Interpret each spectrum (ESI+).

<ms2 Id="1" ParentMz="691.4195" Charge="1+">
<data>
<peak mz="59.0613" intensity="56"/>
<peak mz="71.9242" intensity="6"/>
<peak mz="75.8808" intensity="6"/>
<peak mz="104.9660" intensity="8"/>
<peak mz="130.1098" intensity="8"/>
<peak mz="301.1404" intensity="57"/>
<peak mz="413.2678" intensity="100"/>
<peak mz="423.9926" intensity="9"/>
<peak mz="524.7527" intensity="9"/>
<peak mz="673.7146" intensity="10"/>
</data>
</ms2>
Ion formula probably C40H60NaO8+. This scan alone may not settle the call. Retention time: 191 s.

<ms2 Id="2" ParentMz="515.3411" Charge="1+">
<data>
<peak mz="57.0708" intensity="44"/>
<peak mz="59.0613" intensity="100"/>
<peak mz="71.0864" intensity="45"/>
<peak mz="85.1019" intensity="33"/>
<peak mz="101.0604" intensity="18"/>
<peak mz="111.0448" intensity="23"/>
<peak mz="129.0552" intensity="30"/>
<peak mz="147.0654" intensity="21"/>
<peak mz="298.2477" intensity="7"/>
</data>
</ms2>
Fragments with one fitting formula: 129.0552 C6H9O3+, 111.0448 C6H7O2+, 101.0604 C5H9O2+, 85.1019 C6H13+, 71.0864 C5H11+, 59.0613 C2H7N2+, 57.0708 C4H9+. Retention time: 194 s.

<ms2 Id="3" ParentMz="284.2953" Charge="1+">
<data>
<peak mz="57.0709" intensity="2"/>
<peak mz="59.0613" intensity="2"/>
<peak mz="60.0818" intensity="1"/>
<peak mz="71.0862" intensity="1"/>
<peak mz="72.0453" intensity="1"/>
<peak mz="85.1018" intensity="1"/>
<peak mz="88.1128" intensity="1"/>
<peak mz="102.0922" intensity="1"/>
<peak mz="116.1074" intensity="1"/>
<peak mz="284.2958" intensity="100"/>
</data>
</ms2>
C18H38NO+; most likely C18H37NO as [M+H]+. No structure assigned. Class: Fatty Acyls. Confidence 0.87. Retention time: 200 s.
Fragment ions: 284.2958: C18H38NO+ (precursor); 116.1074: C6H14NO+; 102.0922: C5H12NO+; 88.1128: C5H14N+; 85.1018: C6H13+; 72.0453: C3H6NO+; 71.0862: C5H11+; 60.0818: C3H10N+; 57.0709: C4H9+
Chance of each structure for C18H37NO [M+H]+: N,N-dimethylhexadecanamide, CCCCCCCCCCCCCCCC(=O)N(C)C: 41%; none of these: 59%

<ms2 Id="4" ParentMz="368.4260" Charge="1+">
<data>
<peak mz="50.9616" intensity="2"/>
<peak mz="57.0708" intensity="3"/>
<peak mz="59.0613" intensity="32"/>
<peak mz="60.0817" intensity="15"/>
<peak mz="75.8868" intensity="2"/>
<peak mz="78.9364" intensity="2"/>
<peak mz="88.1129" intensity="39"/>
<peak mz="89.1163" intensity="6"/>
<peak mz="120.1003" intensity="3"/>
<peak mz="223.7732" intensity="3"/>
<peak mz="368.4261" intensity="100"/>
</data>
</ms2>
C25H54N+; most likely C25H54N as [M]+. No structure assigned. Confidence 0.70. Retention time: 210 s.
Fragment ions: 368.4261: C25H54N+ (precursor); 88.1129: C5H14N+; 60.0817: C3H10N+; 57.0708: C4H9+
Chance of each structure for C25H54N [M]+: diethyl-icosyl-methylazanium, CCCCCCCCCCCCCCCCCCCC[N+](C)(CC)CC: 13%; docosyl(trimethyl)azanium, CCCCCCCCCCCCCCCCCCCCCC[N+](C)(C)C: 9%; icosyl-dimethyl-propylazanium, CCCCCCCCCCCCCCCCCCCC[N+](C)(C)CCC: 6%; none of these: 72%

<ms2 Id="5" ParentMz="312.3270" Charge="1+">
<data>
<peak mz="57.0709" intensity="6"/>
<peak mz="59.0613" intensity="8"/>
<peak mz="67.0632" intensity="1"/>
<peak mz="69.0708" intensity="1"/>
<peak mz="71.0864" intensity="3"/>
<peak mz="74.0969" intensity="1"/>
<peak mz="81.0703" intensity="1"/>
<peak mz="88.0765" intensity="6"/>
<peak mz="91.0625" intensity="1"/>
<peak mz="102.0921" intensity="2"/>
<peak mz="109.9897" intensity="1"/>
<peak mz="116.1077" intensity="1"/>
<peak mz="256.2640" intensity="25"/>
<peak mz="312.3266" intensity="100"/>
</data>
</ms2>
C20H42NO+; most likely C20H41NO as [M+H]+. No structure assigned. Class: Fatty Acyls. Confidence 0.99. Retention time: 217 s.
Fragment ions: 312.3266: C20H42NO+ (precursor); 256.2640: C16H34NO+ (C4H8 lost); 116.1077: C6H14NO+; 102.0921: C5H12NO+; 88.0765: C4H10NO+; 81.0703: C6H9+; 74.0969: C4H12N+; 71.0864: C5H11+; 69.0708: C5H9+; 57.0709: C4H9+
Chance of each structure for C20H41NO [M+H]+: N-butylhexadecanamide, CCCCCCCCCCCCCCCC(=O)NCCCC: 14%; Palmitamide, N-isobutyl-, CCCCCCCCCCCCCCCC(=O)NCC(C)C: 13%; none of these: 73%

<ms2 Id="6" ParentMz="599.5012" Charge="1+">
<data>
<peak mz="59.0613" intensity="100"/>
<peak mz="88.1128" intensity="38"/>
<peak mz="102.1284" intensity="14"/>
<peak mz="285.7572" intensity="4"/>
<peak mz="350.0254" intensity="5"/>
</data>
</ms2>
Ranked ion formulas (unconfirmed): C34H67N2O6+ (score 0.68, explains 65%). Assuming C34H67N2O6+: assigned ions: 102.1284 C6H16N+, 88.1128 C5H14N+, 59.0613 C2H7N2+. Retention time: 219 s.

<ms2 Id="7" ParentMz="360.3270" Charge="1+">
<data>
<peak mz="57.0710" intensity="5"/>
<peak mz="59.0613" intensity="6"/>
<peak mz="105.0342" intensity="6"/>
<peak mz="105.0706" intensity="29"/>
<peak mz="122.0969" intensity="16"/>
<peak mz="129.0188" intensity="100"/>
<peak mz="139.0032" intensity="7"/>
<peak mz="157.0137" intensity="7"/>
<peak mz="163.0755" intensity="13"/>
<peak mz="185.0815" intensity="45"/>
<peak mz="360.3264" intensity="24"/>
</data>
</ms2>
The ion is C24H42NO+. Some main peaks are unassigned, so the spectrum may be mixed. Retention time: 225 s.

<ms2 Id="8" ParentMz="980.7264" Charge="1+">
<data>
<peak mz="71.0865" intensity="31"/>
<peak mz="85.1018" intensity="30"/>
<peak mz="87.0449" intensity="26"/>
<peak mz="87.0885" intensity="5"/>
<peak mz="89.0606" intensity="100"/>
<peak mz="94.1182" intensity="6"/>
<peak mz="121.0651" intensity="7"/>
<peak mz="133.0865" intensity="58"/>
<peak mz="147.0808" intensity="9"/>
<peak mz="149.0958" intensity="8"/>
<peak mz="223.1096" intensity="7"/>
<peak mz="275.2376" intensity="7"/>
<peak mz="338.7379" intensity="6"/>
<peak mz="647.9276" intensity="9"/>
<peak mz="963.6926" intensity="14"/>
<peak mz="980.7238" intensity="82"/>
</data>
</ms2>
Fragments with one fitting formula: 133.0865 C6H13O3+, 89.0606 C4H9O2+, 87.0449 C4H7O2+, 85.1018 C6H13+, 71.0865 C5H11+. Often a marker: 133.0865 (polyethylene glycol unit), 89.0606 (polyethylene glycol unit); isomers are possible. Retention time: 228 s.

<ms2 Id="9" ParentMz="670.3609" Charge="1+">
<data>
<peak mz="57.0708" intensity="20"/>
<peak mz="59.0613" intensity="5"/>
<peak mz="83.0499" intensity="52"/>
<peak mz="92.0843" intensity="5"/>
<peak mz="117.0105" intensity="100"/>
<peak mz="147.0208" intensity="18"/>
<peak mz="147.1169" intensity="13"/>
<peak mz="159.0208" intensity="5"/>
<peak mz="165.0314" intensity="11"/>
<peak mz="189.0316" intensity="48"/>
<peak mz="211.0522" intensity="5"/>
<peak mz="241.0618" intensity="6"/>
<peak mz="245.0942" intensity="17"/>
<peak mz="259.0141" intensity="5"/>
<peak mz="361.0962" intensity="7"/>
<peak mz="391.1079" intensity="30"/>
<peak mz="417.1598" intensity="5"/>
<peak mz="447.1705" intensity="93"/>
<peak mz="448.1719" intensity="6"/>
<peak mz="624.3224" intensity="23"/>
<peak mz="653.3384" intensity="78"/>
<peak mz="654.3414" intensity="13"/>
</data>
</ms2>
Losses from the precursor: NH3 to 653.3384, C2H6O to 624.3224. Fragments with one fitting formula: 83.0499 C5H7O+, 57.0708 C4H9+. Retention time: 237 s.

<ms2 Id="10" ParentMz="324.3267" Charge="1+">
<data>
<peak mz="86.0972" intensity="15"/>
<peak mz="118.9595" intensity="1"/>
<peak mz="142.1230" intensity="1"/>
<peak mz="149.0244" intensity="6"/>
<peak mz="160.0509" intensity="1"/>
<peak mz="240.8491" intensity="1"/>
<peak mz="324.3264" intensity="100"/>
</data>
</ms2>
Tentatively 1-piperidin-1-ylhexadecan-1-one, CCCCCCCCCCCCCCCC(=O)N1CCCCC1 or a related isomer (C21H41NO, [M+H]+). Confidence 0.53. Retention time: 259 s.
Fragment ions: 324.3264: C21H42NO+ (precursor); 142.1230: C8H16NO+; 86.0972: C5H12N+
Chance of each structure for C21H41NO [M+H]+: 1-piperidin-1-ylhexadecan-1-one, CCCCCCCCCCCCCCCC(=O)N1CCCCC1: 53%; none of these: 47%

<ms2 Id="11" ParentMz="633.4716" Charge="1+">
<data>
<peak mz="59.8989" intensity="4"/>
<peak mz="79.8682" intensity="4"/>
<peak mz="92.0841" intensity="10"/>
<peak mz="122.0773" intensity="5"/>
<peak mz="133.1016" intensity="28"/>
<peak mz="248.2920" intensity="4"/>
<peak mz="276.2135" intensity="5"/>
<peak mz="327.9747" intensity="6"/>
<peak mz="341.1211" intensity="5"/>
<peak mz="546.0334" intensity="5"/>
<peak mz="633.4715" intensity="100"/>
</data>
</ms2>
The ion is C36H66NaO7+. This ion alone may not settle the call. Retention time: 263 s.

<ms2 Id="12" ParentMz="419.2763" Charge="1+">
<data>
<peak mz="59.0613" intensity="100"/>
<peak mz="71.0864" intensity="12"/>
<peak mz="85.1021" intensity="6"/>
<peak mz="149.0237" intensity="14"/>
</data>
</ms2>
Ranked ion formulas (unconfirmed): C20H39N2O7+ (score 0.78, explains 90%). Assuming C20H39N2O7+: assigned ions: 149.0237 C8H5O3+, 85.1021 C6H13+, 71.0864 C5H11+, 59.0613 C2H7N2+. Retention time: 264 s.

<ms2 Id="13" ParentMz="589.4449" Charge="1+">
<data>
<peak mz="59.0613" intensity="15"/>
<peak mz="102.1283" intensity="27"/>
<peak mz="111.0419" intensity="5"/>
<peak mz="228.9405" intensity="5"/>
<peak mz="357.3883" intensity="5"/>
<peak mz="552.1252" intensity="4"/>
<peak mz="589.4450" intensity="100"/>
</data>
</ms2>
The ion is C34H62NaO6+. This ion alone may not settle the call. Retention time: 268 s.

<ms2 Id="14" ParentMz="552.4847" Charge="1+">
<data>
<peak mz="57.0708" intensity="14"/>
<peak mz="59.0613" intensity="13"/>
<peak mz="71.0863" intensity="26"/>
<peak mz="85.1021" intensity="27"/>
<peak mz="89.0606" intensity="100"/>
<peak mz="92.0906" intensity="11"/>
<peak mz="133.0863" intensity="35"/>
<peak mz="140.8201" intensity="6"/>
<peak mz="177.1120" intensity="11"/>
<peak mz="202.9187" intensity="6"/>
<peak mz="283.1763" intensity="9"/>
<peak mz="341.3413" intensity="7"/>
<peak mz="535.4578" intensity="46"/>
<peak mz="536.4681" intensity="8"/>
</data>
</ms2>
Tentatively CCCCCCCCCCCCCCCCCCOCCOCCOCCOCCOCCOCCO or a related isomer (C30H62O7, [M+NH4]+). Class: Organooxygen compounds. Confidence 0.64. Retention time: 272 s.
Fragment ions: 535.4578: C30H63O7+ (NH3 lost); 283.1763: C12H27O7+; 85.1021: C6H13+; 71.0863: C5H11+; 57.0708: C4H9+
Chance of each structure for C30H62O7 [M+NH4]+: CCCCCCCCCCCCCCCCCCOCCOCCOCCOCCOCCOCCO: 64%; none of these: 36%

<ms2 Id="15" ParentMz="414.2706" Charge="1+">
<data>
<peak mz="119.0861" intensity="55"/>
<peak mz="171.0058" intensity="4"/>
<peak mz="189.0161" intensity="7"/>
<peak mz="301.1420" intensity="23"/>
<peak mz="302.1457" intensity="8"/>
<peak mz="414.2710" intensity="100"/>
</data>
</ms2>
Tentatively Diisooctyl phthalate, CC(C)CCCCCOC(=O)c1ccccc1C(=O)OCCCCCC(C)C or a related isomer (C24H38O4, [M+Na]+). Class: Benzene and substituted derivatives. The selected precursor is its M+1 isotope peak. Confidence 0.51. Retention time: 275 s.

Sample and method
Source: Homo sapiens
Run details: method: positive mode (ESI+); material: plasma; extract: chloroform/methanol (2:1)
Project: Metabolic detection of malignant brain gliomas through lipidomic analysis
